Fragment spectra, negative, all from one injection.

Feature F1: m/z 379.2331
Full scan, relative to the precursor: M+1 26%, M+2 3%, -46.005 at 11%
84.9384(0.06)
99.9255(0.11)
100.9334(0.08)
116.0719(0.02)
116.9283(0.22)
275.1494(0.07) [C13H23O6-]
317.1575(0.05)
333.2280(1.00) [C17H33O6-]
333.3084(0.17)
335.1659(0.05)
343.1380(0.03)
361.1458(0.05)
Call: Best ion formula, uncertain: C18H35O8-. This ion alone may not settle the call. Observed at 7.0 min. Energy setting: 30.

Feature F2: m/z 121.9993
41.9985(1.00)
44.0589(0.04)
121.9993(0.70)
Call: Best ion formula, uncertain: C4N3O2-. This scan alone may not settle the call. Observed at 7.0 min. Energy setting: 30.

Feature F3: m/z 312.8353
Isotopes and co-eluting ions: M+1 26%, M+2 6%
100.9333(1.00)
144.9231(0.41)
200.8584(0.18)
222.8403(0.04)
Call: Reads as inorganic or metal-containing ion. Observed at 7.0 min. Energy setting: 30.

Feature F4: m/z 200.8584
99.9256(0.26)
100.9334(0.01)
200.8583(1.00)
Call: Reads as inorganic or metal-containing ion. This scan alone may not settle the call. Observed at 7.0 min. Energy setting: 30.

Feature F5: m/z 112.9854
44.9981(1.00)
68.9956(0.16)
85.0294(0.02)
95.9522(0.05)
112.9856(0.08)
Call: Best ion formula, uncertain: C2F3O2-. Some main peaks are unassigned, so the spectrum may be mixed. Observed at 7.1 min. Energy setting: 30.

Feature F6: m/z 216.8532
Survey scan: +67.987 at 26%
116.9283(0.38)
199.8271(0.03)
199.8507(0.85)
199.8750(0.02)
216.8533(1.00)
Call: Reads as inorganic or metal-containing ion. Observed at 7.1 min. Energy setting: 30.

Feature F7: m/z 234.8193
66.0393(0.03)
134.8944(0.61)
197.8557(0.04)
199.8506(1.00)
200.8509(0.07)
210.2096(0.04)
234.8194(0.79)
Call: Reads as inorganic or metal-containing ion. Observed at 7.1 min. Energy setting: 30.

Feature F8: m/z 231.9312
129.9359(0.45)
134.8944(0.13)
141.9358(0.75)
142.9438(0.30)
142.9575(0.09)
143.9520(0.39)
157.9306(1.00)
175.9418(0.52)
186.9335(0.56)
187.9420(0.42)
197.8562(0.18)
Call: Reads as inorganic or metal-containing ion. Observed at 7.1 min. Energy setting: 30.

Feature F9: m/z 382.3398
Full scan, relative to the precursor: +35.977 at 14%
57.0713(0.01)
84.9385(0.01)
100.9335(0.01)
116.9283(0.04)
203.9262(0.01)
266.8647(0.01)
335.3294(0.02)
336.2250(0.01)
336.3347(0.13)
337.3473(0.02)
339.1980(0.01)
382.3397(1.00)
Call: Best ion formula, uncertain: C24H45O3-. What was isolated is the M+1 isotope of that ion. Observed at 7.1 min. Energy setting: 30.

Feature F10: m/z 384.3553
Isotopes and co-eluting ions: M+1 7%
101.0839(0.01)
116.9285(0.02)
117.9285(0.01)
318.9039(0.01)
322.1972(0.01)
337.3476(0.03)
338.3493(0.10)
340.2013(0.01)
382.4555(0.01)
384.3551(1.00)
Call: Composition C24H47O3-; not identified further. What was isolated is the M+1 isotope of that ion. Observed at 7.1 min. Energy setting: 30.

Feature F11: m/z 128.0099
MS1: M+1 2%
41.9985(0.38) [CNO-]
84.9385(0.48)
85.0042(0.13) [C2HN2O2-]
85.0294(0.02)
99.9255(0.01)
128.0098(1.00) [precursor]
Call: Composition C3H2N3O3-; not identified further. Observed at 7.1 min. Energy setting: 30.

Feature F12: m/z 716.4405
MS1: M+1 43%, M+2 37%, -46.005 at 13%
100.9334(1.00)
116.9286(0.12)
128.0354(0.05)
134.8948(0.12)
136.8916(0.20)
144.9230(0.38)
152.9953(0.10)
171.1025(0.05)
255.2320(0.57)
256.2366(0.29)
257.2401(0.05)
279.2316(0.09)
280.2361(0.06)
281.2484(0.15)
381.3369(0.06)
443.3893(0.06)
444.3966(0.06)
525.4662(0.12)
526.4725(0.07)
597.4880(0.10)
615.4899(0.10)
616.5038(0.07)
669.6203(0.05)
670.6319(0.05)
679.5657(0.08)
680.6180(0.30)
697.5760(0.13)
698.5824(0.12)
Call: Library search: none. No formula scored well. Observed at 7.1 min. Energy setting: 30.

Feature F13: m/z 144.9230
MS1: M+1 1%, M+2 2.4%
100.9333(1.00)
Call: Reads as inorganic or metal-containing ion. This scan alone may not settle the call. Observed at 7.1 min. Energy setting: 30.

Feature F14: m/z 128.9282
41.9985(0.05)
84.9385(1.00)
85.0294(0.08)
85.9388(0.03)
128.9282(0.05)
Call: Reads as inorganic or metal-containing ion. Observed at 7.1 min. Energy setting: 30.

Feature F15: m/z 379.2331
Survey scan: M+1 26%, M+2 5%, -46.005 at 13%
84.9385(0.04)
99.9255(0.09)
100.9331(0.08)
116.9283(0.20)
225.2221(0.04) [C15H29O-]
275.1499(0.12) [C13H23O6-]
317.1570(0.05)
333.2285(1.00) [C17H33O6-]
333.3139(0.56)
334.2293(0.02)
335.1691(0.05)
343.1372(0.04)
361.1488(0.03)
361.3117(0.03)
Call: Best ion formula, uncertain: C18H35O8-. This ion alone may not settle the call. Observed at 7.1 min. Energy setting: 30.

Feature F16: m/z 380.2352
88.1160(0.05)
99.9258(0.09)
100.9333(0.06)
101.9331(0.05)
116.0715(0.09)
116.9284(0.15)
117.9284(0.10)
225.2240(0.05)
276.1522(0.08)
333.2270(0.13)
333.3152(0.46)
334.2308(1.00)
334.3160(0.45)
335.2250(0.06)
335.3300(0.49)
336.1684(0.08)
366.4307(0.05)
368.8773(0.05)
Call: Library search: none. No formula scored well. Mass differences fit CH2O2 to 334.2308. Observed at 7.1 min. Energy setting: 30.

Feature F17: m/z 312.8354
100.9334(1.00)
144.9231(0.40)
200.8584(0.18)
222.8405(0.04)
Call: Reads as inorganic or metal-containing ion. Observed at 7.1 min. Energy setting: 30.

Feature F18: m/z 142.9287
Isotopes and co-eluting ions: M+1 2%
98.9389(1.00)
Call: Reads as inorganic or metal-containing ion. This scan alone may not settle the call. Observed at 7.1 min. Energy setting: 30.

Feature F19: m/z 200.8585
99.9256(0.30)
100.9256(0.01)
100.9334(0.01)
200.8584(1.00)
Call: Reads as inorganic or metal-containing ion. This scan alone may not settle the call. Observed at 7.1 min. Energy setting: 30.

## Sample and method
Organism or sample type: Mus musculus
MS platform: Thermo Orbitrap Exploris 120
Study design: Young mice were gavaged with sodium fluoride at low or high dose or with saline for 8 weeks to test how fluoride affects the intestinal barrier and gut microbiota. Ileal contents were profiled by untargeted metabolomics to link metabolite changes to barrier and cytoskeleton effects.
Sample: extract: 80% methanol-water; dose: 12 mg/kg; material: ileal contents; strain: C57BL/6J; time: 8 weeks; treatment: sodium fluoride (gavage)
Title: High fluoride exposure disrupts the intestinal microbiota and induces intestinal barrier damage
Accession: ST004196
